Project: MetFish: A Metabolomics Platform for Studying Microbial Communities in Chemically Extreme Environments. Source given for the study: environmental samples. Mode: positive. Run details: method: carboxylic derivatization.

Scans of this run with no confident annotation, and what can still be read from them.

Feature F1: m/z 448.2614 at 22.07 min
(84.081, 0.07) = C5H10N+
(85.102, 0.15) = C6H13+
(86.097, 0.28) = C5H12N+
(136.050, 0.05) = C6H6N3O+
(168.080, 0.12)
(169.088, 0.22) = C12H11N+•
(170.096, 0.32) = C12H12N+
(171.104, 0.10)
(172.076, 0.07) = C11H10NO+
(172.112, 0.05) = C12H14N+
(174.091, 0.12) = C11H12NO+
(186.091, 0.06) = C12H12NO+
(201.078, 0.07)
(234.058, 0.11)
(319.147, 0.12) = C17H23N2O2S+
(336.173, 1.00) = C17H26N3O2S+
(337.176, 0.06)
(448.263, 0.04) = C24H38N3O3S+ (precursor)
Result: C24H38N3O3S+; most likely C24H37N3O3S as [M+H]+. No structure assigned. Likely class: Naphthalenes.
Chance of each structure for C24H37N3O3S [M+H]+: CCC(C)C(C)C(=O)NCCCCCNS(=O)(=O)c1cccc2c(N(C)C)cccc12 (in silico), p=0.10 | other, p=0.90

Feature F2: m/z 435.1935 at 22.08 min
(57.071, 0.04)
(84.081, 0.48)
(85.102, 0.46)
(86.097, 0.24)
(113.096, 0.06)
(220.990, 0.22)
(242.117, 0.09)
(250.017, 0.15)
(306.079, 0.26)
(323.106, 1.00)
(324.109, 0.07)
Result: By mass alone: 113.096 C7H13O+, 86.097 C5H12N+, 85.102 C6H13+, 84.081 C5H10N+. Ranked ion formulas (unconfirmed): C25H28ClN4O+ 0.37.

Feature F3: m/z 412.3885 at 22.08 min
(129.102, 0.14) = C6H13N2O+
(296.294, 1.00) = C19H38NO+
(297.298, 0.09)
(341.352, 0.47) = C21H45N2O+
(342.355, 0.05)
Result: Ion formula probably C24H50N3O2+.

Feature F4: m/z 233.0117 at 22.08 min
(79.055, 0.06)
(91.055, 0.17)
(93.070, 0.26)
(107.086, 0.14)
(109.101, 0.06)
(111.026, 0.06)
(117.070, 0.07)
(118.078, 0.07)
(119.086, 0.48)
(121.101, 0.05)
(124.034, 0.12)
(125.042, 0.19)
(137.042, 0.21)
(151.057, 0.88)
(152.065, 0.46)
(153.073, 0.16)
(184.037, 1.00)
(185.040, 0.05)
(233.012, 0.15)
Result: By mass alone: 93.070 C7H9+, 91.055 C7H7+, 79.055 C6H7+.

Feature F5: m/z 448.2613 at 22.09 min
(84.081, 0.07) = C5H10N+
(85.102, 0.13) = C6H13+
(86.097, 0.27) = C5H12N+
(136.050, 0.05) = C6H6N3O+
(144.081, 0.05) = C10H10N+
(168.081, 0.13)
(169.088, 0.24) = C12H11N+•
(170.096, 0.28) = C12H12N+
(171.104, 0.10)
(172.075, 0.10) = C11H10NO+
(174.091, 0.15) = C11H12NO+
(186.091, 0.08) = C12H12NO+
(201.078, 0.10)
(202.085, 0.05)
(234.058, 0.10) = C12H12NO2S+
(319.147, 0.12) = C17H23N2O2S+
(336.174, 1.00) = C17H26N3O2S+
(337.177, 0.08)
(448.263, 0.05) = C24H38N3O3S+ (precursor)
Result: C24H38N3O3S+; most likely C24H37N3O3S as [M+H]+. No structure assigned. Likely class: Naphthalenes.
Chance of each structure for C24H37N3O3S [M+H]+: CCC(C)C(C)C(=O)NCCCCCNS(=O)(=O)c1cccc2c(N(C)C)cccc12 (in silico), p=0.10 | other, p=0.90

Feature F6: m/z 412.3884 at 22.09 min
(129.102, 0.14) = C6H13N2O+
(296.294, 1.00) = C19H38NO+
(297.298, 0.09)
(341.352, 0.46) = C21H45N2O+
(342.355, 0.05)
Result: Ion formula probably C24H50N3O2+.

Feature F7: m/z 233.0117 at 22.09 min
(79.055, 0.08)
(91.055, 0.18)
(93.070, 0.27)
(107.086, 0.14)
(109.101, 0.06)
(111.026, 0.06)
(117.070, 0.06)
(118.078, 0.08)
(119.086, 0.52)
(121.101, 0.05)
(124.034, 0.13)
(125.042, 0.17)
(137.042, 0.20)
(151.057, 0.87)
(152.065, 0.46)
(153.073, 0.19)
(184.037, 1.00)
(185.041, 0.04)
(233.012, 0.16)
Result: By mass alone: 93.070 C7H9+, 91.055 C7H7+, 79.055 C6H7+.

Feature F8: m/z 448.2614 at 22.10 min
(84.081, 0.07) = C5H10N+
(85.102, 0.14) = C6H13+
(86.097, 0.29) = C5H12N+
(136.050, 0.05) = C6H6N3O+
(144.080, 0.04) = C10H10N+
(168.081, 0.14)
(169.088, 0.24) = C12H11N+•
(170.096, 0.30) = C12H12N+
(171.104, 0.09)
(172.076, 0.09) = C11H10NO+
(174.091, 0.16) = C11H12NO+
(186.091, 0.08) = C12H12NO+
(201.078, 0.08)
(234.058, 0.09)
(319.147, 0.11) = C17H23N2O2S+
(336.174, 1.00) = C17H26N3O2S+
(337.177, 0.08)
(448.263, 0.05) = C24H38N3O3S+ (precursor)
Result: C24H38N3O3S+; most likely C24H37N3O3S as [M+H]+. No structure assigned. Likely class: Naphthalenes.
Chance of each structure for C24H37N3O3S [M+H]+: CCC(C)C(C)C(=O)NCCCCCNS(=O)(=O)c1cccc2c(N(C)C)cccc12 (in silico), p=0.10 | other, p=0.90

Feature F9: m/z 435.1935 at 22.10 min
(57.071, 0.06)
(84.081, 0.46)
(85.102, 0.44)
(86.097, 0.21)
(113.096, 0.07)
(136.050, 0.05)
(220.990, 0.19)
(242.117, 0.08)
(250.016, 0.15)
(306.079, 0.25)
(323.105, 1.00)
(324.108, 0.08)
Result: By mass alone: 113.096 C7H13O+, 86.097 C5H12N+, 85.102 C6H13+, 84.081 C5H10N+, 57.071 C4H9+.

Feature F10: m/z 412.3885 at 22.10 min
(129.102, 0.15) = C6H13N2O+
(296.294, 1.00) = C19H38NO+
(297.298, 0.08)
(341.352, 0.44)
(342.356, 0.04)
Result: Ion formula probably C24H50N3O2+.

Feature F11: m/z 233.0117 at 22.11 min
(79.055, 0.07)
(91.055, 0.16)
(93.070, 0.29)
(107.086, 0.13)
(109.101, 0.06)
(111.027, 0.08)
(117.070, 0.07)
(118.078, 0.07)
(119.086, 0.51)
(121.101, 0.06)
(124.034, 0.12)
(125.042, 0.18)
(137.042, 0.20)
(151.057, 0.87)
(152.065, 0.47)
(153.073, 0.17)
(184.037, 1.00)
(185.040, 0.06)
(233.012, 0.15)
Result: By mass alone: 93.070 C7H9+, 91.055 C7H7+, 79.055 C6H7+.

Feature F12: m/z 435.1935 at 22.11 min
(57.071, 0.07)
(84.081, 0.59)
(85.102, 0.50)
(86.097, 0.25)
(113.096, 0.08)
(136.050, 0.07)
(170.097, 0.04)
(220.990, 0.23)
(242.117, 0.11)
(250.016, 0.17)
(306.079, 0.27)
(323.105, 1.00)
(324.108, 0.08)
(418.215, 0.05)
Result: By mass alone: 113.096 C7H13O+, 86.097 C5H12N+, 85.102 C6H13+, 84.081 C5H10N+, 57.071 C4H9+. Ranked ion formulas (unconfirmed): C25H28ClN4O+ 0.38.

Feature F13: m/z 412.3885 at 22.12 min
(129.102, 0.14) = C6H13N2O+
(296.294, 1.00) = C19H38NO+
(297.298, 0.08)
(341.352, 0.45) = C21H45N2O+
(342.355, 0.05)
Result: Ion formula probably C24H50N3O2+.

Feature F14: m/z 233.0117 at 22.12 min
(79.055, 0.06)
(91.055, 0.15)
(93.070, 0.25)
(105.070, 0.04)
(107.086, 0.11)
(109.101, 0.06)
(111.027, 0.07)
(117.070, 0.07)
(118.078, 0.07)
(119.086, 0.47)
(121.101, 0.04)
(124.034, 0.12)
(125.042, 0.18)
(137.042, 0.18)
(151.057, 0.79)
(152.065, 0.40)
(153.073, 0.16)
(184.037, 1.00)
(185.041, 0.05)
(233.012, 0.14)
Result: By mass alone: 93.070 C7H9+, 91.055 C7H7+, 79.055 C6H7+.

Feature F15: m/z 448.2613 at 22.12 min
(84.081, 0.06) = C5H10N+
(85.102, 0.13) = C6H13+
(86.097, 0.27) = C5H12N+
(168.081, 0.08)
(169.088, 0.14) = C12H11N+•
(170.096, 0.28) = C12H12N+
(171.104, 0.08)
(172.075, 0.06) = C11H10NO+
(174.091, 0.12) = C11H12NO+
(186.091, 0.05) = C12H12NO+
(201.078, 0.05)
(234.058, 0.10)
(319.147, 0.12) = C17H23N2O2S+
(336.173, 1.00) = C17H26N3O2S+
(337.176, 0.08)
(448.262, 0.05) = C24H38N3O3S+ (precursor)
Result: C24H38N3O3S+; most likely C24H37N3O3S as [M+H]+. No structure assigned. Likely class: Naphthalenes.
Chance of each structure for C24H37N3O3S [M+H]+: CCC(C)C(C)C(=O)NCCCCCNS(=O)(=O)c1cccc2c(N(C)C)cccc12 (in silico), p=0.10 | other, p=0.90
